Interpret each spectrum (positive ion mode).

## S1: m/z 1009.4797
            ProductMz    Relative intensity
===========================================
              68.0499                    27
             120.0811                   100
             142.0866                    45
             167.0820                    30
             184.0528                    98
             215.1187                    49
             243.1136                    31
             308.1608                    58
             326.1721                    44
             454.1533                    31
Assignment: Fragments with one fitting formula: 120.0811 C8H10N+, 68.0499 C4H6N+. Possible markers: 120.0811 (phenylalanine immonium). Eluted at 6.1 min.

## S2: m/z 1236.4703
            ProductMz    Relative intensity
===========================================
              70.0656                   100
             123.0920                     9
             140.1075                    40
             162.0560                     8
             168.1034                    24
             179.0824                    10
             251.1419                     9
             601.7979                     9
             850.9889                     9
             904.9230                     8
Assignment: Fragments with one fitting formula: 140.1075 C8H14NO+, 123.0920 C7H11N2+, 70.0656 C4H8N+. Possible markers: 70.0656 (proline immonium). Eluted at 6.6 min.

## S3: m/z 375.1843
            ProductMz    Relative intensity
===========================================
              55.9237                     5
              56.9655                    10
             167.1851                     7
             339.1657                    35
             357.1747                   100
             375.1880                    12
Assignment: Losses from the precursor: H2O to 357.1747. Formula candidates: C14H31O11+ (67% of fragment height). Eluted at 8.8 min.

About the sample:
Organism or sample type: Cyanobacteria
MS platform: Q Exactive
Method: Q Exactive positive, data-dependent top 4
Study: Cyanobacteria 2286 metabolomics on Q Exactive
Keywords: Cyanobacteria
